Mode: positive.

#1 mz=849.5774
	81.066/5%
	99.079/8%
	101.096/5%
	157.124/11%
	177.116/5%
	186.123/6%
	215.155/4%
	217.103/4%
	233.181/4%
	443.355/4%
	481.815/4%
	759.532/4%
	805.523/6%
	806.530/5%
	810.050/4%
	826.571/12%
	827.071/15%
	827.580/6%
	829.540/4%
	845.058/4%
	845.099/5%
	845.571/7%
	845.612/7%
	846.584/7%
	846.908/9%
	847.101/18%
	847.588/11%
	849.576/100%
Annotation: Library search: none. Formula: undetermined. Small ions: 101.096 C6H13O+. Observed at 9.8 min.

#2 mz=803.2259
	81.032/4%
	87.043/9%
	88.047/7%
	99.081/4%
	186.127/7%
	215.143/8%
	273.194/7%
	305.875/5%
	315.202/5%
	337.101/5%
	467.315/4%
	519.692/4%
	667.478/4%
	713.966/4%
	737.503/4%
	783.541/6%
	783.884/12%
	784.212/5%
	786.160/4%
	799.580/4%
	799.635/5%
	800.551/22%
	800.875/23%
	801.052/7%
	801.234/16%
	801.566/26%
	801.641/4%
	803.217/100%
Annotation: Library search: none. Formula: undetermined. Small ions: 99.081 C6H11O+, 87.043 C4H7O2+. Observed at 10.2 min.

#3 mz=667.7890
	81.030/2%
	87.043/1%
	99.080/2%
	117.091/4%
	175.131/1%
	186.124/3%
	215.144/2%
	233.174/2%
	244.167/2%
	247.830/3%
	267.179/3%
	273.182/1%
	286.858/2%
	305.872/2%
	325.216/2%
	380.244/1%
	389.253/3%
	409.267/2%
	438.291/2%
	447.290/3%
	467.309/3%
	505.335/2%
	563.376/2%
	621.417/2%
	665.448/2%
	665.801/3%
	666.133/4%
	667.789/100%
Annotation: Reads as inorganic or metal-containing ion. This scan alone may not settle the call. Confidence 0.78. Observed at 10.1 min.

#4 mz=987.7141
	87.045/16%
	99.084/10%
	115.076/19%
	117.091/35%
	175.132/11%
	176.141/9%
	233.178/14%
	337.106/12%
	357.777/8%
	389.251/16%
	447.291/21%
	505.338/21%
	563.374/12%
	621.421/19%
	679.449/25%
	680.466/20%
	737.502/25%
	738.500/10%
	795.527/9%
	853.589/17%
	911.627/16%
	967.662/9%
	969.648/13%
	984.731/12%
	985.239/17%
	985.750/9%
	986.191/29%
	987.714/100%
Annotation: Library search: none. Formula: undetermined. Small ions: 117.091 C6H13O2+, 115.076 C6H11O2+. Observed at 10.0 min.

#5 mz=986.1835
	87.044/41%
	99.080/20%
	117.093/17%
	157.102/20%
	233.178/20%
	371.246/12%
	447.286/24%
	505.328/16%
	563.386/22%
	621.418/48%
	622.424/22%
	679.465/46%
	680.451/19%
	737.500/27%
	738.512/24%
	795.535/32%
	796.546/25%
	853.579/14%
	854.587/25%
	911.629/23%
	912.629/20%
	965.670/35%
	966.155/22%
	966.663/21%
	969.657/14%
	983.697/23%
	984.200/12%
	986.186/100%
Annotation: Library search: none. Formula: undetermined. Small ions: 157.102 C12H13+, 87.044 C4H7O2+. Observed at 10.0 min.

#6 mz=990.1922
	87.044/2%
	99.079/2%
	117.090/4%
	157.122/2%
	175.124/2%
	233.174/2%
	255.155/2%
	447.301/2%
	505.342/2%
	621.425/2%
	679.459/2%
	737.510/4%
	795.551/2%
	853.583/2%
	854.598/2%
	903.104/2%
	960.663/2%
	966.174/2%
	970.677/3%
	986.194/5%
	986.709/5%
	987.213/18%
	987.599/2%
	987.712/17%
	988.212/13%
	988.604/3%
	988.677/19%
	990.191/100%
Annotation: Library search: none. Formula: undetermined. Small ions: 157.122 C9H17O2+, 87.044 C4H7O2+. Observed at 9.9 min.

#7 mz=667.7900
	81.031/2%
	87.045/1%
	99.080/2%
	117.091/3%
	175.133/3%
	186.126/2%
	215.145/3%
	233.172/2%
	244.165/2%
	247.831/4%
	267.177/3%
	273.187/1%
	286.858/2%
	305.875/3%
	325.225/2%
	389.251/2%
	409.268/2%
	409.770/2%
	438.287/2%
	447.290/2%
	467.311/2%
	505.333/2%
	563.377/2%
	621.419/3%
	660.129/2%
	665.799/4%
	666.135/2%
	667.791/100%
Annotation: Reads as inorganic or metal-containing ion. This scan alone may not settle the call. Confidence 0.78. Observed at 10.0 min.

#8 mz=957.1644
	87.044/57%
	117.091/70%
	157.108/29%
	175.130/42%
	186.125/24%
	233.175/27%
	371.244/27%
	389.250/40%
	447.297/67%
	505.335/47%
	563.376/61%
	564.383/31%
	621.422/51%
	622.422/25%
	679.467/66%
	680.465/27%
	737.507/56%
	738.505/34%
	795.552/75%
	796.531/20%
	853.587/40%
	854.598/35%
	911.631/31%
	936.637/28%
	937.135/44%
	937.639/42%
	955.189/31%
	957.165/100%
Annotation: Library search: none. Formula: undetermined. Small ions: 157.108 C6H13N4O+, 87.044 C4H7O2+. Observed at 9.8 min.

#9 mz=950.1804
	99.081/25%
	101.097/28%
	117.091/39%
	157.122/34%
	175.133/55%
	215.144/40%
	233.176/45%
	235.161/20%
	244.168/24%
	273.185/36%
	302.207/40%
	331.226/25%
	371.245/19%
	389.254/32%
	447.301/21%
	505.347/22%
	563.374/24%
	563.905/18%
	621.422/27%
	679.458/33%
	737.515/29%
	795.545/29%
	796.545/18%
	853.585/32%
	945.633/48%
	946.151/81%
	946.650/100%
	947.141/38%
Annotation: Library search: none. Formula: undetermined. Small ions: 157.122 C9H17O2+, 117.091 C6H13O2+, 101.097 C6H13O+, 99.081 C6H11O+. Observed at 9.8 min.

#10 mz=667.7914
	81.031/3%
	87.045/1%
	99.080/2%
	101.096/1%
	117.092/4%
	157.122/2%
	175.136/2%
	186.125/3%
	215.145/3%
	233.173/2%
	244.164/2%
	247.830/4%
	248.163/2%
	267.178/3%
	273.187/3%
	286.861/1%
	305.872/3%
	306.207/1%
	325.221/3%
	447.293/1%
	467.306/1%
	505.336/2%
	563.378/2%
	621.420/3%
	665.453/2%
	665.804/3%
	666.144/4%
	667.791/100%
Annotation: Reads as inorganic or metal-containing ion. This scan alone may not settle the call. Confidence 0.78. Observed at 10.0 min.

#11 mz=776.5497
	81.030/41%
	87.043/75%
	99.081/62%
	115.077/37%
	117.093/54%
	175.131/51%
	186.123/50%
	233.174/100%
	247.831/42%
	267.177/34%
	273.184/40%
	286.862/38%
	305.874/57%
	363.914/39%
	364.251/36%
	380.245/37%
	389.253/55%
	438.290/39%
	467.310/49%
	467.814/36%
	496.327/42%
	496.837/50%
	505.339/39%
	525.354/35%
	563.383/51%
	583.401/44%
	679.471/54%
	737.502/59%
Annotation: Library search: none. Formula: undetermined. Small ions: 99.081 C6H11O+, 87.043 C4H7O2+. Observed at 9.8 min.

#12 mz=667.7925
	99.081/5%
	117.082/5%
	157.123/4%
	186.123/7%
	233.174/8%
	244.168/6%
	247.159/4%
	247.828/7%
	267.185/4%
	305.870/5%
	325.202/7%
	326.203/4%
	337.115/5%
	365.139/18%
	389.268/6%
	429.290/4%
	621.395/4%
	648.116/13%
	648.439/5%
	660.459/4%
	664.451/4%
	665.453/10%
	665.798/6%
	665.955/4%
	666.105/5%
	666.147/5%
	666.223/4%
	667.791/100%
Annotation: Reads as inorganic or metal-containing ion. This scan alone may not settle the call. Confidence 0.73. Observed at 9.9 min.

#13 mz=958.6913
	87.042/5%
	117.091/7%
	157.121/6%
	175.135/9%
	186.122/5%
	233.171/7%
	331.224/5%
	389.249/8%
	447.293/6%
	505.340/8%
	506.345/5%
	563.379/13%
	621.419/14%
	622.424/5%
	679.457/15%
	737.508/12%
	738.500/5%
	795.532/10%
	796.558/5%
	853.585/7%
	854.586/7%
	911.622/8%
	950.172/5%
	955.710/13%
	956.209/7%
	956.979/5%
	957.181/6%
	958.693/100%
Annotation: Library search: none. Formula: undetermined. Small ions: 117.091 C6H13O2+. Observed at 9.8 min.

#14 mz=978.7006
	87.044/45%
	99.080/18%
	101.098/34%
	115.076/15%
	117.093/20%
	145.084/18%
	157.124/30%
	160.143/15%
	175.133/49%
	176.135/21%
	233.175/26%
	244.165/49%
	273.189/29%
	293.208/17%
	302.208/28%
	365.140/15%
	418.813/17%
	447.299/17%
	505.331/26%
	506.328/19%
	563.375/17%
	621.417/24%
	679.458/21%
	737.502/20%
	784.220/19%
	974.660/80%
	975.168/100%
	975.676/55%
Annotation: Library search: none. Formula: undetermined. Small ions: 87.044 C4H7O2+. Observed at 10.0 min.

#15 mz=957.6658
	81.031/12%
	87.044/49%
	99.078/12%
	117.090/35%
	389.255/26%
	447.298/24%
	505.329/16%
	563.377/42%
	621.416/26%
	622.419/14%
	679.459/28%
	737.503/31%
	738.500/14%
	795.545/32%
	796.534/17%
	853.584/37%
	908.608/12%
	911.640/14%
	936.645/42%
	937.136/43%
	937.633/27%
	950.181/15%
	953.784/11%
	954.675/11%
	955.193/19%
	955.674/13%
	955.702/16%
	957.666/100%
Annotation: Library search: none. Formula: undetermined. Small ions: 87.044 C4H7O2+. Observed at 9.9 min.

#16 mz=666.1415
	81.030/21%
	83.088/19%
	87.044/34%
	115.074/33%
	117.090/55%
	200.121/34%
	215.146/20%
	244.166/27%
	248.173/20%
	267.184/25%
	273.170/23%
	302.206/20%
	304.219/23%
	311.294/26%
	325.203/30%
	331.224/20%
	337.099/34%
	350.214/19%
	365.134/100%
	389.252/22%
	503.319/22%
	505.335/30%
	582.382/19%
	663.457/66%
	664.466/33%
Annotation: Reads as inorganic or metal-containing ion. This scan alone may not settle the call. Confidence 0.78. Observed at 9.9 min.

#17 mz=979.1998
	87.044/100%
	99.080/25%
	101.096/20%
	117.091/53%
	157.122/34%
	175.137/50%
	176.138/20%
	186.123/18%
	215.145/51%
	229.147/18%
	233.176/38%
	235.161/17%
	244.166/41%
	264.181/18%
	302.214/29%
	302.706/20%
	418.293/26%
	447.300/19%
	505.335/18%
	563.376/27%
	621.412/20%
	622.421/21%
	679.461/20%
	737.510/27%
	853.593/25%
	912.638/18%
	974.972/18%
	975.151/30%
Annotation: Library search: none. Formula: undetermined. Small ions: 117.091 C6H13O2+, 101.096 C6H13O+, 87.044 C4H7O2+. Observed at 10.1 min.

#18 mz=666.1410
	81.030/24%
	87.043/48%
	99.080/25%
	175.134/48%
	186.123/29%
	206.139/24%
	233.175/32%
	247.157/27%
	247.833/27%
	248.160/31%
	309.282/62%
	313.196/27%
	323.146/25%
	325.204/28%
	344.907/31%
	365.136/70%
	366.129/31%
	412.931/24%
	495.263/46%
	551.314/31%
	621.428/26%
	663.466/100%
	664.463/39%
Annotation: Reads as inorganic or metal-containing ion. This scan alone may not settle the call. Confidence 0.78. Observed at 9.9 min.

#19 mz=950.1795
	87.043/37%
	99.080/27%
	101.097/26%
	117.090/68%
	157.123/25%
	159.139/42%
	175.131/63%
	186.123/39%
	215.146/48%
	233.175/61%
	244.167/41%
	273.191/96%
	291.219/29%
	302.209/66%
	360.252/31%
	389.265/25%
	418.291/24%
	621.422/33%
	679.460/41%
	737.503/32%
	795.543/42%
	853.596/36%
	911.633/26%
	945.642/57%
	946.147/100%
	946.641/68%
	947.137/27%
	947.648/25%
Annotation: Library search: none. Formula: undetermined. Small ions: 157.123 C9H17O2+, 87.043 C4H7O2+. Observed at 9.8 min.

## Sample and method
Sample origin: Homo sapiens
MS platform: maXis
Material: feces
Data set: Danone fermentation study
Tags: fecal, fermentation, fermented foods
